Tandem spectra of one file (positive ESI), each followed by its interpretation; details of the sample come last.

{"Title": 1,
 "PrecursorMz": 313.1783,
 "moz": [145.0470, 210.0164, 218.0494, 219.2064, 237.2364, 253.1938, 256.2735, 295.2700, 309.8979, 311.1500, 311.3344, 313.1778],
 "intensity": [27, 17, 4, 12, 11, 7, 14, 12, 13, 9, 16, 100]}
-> Composition C18H26NaO3+; not identified further. This ion alone may not settle the call. RT 7.0 min.

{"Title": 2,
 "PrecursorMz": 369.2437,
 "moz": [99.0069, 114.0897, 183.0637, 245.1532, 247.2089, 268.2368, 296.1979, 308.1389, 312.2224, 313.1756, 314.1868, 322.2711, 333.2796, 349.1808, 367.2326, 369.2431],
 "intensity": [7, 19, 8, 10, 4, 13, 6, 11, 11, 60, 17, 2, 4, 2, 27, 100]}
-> Best ion formula, uncertain: C19H38NaO3S+. This ion alone may not settle the call. RT 7.1 min.

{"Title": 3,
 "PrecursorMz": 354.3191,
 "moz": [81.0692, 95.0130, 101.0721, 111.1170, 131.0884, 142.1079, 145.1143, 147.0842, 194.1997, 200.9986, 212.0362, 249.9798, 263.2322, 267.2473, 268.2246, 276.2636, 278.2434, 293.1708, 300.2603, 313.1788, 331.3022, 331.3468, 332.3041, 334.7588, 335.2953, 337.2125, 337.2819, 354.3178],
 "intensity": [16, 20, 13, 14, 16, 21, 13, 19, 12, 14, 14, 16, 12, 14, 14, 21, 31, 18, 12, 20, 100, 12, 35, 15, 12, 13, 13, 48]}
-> Fragments with one fitting formula: 142.1079 C5H12N5+, 111.1170 C8H15+, 95.0130 C5H3O2+, 81.0692 C6H9+. Formula: undetermined. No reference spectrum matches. RT 7.1 min.

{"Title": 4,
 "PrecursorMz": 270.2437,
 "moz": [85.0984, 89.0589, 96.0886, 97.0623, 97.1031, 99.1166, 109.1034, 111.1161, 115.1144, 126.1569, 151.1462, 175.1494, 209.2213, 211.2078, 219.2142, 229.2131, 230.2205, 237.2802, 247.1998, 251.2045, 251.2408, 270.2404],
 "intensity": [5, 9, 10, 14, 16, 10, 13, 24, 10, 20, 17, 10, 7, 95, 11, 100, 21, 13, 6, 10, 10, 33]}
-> Best ion formula, uncertain: C16H32NO2+. Some main peaks are unassigned, so the spectrum may be mixed. RT 6.9 min.

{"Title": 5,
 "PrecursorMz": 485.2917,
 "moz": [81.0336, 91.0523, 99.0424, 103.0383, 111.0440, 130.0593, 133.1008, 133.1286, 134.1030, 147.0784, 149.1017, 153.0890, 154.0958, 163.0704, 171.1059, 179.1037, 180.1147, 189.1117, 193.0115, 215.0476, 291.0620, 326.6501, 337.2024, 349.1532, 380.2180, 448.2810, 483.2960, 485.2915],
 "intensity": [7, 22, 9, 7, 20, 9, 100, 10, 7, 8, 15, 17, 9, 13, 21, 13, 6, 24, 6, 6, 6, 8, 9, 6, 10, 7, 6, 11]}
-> [M+H]+ of C29H40O6, probably CCCc1ccc(C2OC(C(O)CO)C3OC(c4ccc(CCC)cc4)OC(CCC)C3O2)cc1. A better scan would help confirm this. RT 6.8 min.
Candidates for C29H40O6 [M+H]+, with the chance of each: CCCc1ccc(C2OC(C(O)CO)C3OC(c4ccc(CCC)cc4)OC(CCC)C3O2)cc1: 0.77; none of these: 0.23
Fragment ions: m/z 81.0336 C5H5O+; m/z 103.0383 C4H7O3+; m/z 111.0440 C6H7O2+; m/z 133.1008 C10H13+; m/z 189.1117 C9H17O4+; m/z 337.2024 C19H29O5+; m/z 485.2915 C29H41O6+ (precursor)

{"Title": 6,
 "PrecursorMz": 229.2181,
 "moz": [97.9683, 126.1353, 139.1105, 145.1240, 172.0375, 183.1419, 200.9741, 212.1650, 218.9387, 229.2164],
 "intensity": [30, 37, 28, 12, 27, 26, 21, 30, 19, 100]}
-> Best ion formula, uncertain: C14H29O2+. A better scan would help confirm this. RT 7.0 min.

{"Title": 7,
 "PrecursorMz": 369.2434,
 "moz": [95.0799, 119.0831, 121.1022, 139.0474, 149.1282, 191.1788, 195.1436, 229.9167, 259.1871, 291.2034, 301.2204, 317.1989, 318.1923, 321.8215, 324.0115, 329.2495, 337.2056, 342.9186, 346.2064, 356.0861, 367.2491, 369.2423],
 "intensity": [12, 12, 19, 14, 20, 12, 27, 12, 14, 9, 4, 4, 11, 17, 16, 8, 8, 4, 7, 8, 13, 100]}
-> Best ion formula, uncertain: C19H38NaO3S+. This ion alone may not settle the call. RT 7.1 min.

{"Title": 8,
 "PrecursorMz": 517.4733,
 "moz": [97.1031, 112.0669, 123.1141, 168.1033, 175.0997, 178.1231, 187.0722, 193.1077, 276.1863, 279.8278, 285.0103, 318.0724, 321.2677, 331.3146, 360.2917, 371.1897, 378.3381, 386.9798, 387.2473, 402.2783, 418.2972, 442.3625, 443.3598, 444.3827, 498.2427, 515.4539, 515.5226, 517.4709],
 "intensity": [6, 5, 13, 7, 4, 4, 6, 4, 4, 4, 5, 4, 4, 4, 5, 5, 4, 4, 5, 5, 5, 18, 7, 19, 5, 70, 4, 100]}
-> Tentative formulas, best first: C33H61N2O2+ (score 0.19, explains 34%). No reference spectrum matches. RT 7.1 min.

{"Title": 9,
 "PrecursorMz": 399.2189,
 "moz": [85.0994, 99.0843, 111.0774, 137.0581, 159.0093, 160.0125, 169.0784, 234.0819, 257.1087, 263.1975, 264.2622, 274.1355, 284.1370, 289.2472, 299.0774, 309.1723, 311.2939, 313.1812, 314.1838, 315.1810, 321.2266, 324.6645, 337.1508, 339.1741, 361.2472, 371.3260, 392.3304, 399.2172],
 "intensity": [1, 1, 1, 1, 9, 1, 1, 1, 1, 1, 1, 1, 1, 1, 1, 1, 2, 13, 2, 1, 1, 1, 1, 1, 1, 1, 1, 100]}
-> Best ion formula, uncertain: C24H31O5+. A better scan would help confirm this. RT 6.6 min.

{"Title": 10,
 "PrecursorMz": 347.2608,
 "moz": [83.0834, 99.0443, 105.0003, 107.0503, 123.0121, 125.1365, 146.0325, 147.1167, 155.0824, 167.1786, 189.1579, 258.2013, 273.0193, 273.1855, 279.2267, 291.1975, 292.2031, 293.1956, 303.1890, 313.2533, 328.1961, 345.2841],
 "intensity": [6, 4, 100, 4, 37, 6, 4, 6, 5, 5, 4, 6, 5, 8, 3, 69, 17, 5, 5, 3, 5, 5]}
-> Best ion formula, uncertain: C19H39O3S+. A better scan would help confirm this. RT 7.0 min.
Fragment ions: m/z 99.0443 C5H7O2+; m/z 105.0003 C3H5O2S+; m/z 147.1167 C11H15+; m/z 167.1786 C12H23+; m/z 291.1975 C15H31O3S+ (loss of C4H8)

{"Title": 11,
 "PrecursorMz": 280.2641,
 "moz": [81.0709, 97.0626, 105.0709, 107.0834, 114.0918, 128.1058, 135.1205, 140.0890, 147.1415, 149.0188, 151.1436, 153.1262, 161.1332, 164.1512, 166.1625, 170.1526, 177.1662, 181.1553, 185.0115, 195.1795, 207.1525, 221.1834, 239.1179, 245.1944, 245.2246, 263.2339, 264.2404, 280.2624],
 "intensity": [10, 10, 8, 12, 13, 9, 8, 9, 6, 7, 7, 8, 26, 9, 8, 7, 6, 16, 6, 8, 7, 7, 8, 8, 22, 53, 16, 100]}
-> Composition C18H34NO+; not identified further. RT 6.8 min.

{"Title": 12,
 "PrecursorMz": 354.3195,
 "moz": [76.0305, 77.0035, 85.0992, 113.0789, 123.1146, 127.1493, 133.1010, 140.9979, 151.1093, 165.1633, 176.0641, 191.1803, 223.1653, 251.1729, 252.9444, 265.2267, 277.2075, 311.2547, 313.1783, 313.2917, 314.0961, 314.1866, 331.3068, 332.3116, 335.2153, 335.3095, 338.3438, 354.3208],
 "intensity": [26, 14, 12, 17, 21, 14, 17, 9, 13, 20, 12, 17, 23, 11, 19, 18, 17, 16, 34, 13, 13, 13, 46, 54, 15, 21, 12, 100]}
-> Fragments with one fitting formula: 165.1633 C12H21+, 133.1010 C10H13+. Formula: undetermined. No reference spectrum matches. RT 7.0 min.

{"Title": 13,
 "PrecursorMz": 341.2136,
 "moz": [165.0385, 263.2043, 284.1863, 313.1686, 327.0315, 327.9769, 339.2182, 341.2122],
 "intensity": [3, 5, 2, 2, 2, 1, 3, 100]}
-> Best ion formula, uncertain: C22H29O3+. A better scan would help confirm this. RT 6.6 min.

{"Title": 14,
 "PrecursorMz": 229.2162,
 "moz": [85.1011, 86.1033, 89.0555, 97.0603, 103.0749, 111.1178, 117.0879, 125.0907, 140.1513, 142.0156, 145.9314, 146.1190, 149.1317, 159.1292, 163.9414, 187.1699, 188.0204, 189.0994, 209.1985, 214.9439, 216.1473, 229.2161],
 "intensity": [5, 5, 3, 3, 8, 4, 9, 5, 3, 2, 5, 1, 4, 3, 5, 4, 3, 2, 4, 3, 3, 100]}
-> Likely formula C14H28O2 ([M+H]+, ion C14H29O2+). RT 6.9 min.

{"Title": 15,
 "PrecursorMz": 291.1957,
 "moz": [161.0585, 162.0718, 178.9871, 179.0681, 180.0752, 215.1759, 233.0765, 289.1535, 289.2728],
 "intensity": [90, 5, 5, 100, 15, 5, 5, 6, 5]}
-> Best ion formula, uncertain: C18H27O3+. The call may need more than this one scan. Some main peaks are unassigned, so the spectrum may be mixed. RT 7.1 min.

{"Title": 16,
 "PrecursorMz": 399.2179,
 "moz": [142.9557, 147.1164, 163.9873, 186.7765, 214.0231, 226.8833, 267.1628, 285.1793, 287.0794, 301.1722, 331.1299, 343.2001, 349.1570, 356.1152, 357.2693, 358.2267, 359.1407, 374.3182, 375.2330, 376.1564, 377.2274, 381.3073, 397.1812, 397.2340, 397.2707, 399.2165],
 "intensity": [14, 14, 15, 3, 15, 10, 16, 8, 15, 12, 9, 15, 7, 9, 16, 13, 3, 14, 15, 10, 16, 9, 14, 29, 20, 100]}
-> Best ion formula, uncertain: C19H36NaO5S+. This ion alone may not settle the call. RT 6.9 min.

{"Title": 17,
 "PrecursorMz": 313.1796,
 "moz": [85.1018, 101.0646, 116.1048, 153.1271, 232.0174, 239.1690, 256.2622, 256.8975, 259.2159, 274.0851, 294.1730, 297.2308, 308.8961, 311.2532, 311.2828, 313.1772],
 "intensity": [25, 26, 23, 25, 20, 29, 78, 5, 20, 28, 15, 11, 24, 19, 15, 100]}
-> Composition C18H26NaO3+; not identified further. This ion alone may not settle the call. Some main peaks are unassigned, so the spectrum may be mixed. RT 7.1 min.

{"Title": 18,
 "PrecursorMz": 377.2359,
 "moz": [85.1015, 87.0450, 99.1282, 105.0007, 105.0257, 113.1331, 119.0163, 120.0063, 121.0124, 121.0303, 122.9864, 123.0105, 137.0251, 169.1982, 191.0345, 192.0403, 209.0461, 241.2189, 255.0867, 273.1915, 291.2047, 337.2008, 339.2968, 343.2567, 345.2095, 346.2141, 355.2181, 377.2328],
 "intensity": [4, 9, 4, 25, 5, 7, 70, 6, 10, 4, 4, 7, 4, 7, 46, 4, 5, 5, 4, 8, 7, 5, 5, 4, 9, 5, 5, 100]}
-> Best ion formula, uncertain: C19H37O5S+. A better scan would help confirm this. RT 6.6 min.
Fragment ions: m/z 85.1015 C6H13+; m/z 87.0450 C4H7O2+; m/z 105.0007 C3H5O2S+; m/z 113.1331 C8H17+; m/z 119.0163 C4H7O2S+; m/z 121.0124 C3H5O5+; m/z 123.0105 C3H7O3S+; m/z 345.2095 C18H33O4S+ (loss of CH4O); m/z 377.2328 C19H37O5S+ (precursor)

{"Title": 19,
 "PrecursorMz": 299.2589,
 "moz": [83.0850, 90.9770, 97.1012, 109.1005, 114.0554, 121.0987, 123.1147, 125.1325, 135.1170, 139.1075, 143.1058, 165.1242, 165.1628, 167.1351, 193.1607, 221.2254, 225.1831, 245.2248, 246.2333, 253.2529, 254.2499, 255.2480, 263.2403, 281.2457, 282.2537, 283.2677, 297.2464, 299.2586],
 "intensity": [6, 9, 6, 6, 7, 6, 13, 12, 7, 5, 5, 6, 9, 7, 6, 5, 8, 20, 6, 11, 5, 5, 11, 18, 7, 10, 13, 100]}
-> Composition C18H35O3+; not identified further. RT 6.6 min.

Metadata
Organism or sample type: Homo sapiens
MS platform: maXis
Run details: material: saliva; method: C18 reverse phase, ESI positive, maXis; dentition stage: Primary; extract: methanol-water (4:1); clinical group: healthy, caries free
Study: Children Saliva
MassIVE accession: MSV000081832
